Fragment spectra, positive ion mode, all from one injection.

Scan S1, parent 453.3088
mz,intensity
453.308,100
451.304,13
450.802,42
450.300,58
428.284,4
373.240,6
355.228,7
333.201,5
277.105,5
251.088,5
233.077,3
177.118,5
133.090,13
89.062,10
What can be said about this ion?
Tentative composition C22H45O9+. This spectrum alone may not be enough to confirm it. Much of the strong signal is not assigned to this ion. It comes off at 7.3 min.

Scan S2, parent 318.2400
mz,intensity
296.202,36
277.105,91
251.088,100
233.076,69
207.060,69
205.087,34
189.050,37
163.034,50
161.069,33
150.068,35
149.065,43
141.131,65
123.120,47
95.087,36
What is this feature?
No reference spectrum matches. No confident formula. It comes off at 7.4 min.

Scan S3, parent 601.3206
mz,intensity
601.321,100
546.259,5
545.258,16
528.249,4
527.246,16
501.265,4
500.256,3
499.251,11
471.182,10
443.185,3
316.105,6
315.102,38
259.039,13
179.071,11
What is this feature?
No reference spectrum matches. Candidate ion formulas, none certain: C28H50NaO12+ 0.12. Mass differences fit C4H8 to 545.258. It comes off at 8.2 min.

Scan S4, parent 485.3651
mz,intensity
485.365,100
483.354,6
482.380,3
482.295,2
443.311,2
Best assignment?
Tentative composition C29H50NaO4+. This ion alone may not settle the call. It comes off at 8.3 min.

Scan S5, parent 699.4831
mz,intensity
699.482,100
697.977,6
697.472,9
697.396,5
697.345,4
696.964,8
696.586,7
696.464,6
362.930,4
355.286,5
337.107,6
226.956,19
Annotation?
Tentative composition C38H69NO8P+. What was isolated is the M+1 isotope of that ion. It comes off at 9.1 min.

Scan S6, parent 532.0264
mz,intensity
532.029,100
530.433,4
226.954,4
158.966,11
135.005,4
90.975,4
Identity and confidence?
Likely inorganic or metal-containing ion. This scan alone may not settle the call. It comes off at 9.6 min.

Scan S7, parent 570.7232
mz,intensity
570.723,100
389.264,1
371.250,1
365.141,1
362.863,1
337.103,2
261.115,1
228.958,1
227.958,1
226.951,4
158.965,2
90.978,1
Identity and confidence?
Likely inorganic or metal-containing ion. This scan alone may not settle the call. It comes off at 10.0 min.

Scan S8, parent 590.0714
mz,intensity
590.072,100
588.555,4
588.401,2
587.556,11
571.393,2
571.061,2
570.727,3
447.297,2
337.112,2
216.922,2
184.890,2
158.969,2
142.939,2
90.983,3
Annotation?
Likely inorganic or metal-containing ion. This scan alone may not settle the call. It comes off at 10.1 min.

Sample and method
Species: Homo sapiens
Acquired on: impact
Study design: Fecal metabolomics of children and adolescents with type 1 diabetes compared with healthy controls. Stool extracts were analysed by untargeted LC-MS/MS, with solvent, resuspension and no-injection blanks and standard mixes as controls.
Sample metadata: material: feces; clinical group: type 1 diabetes; extract: methanol-water (1:1); method: C18 reverse phase, positive ESI, Bruker Maxis Impact
Title: SEED Grants - - Fecal
Tags: GNPS, SEED Grants, Metabolomics, Fecal
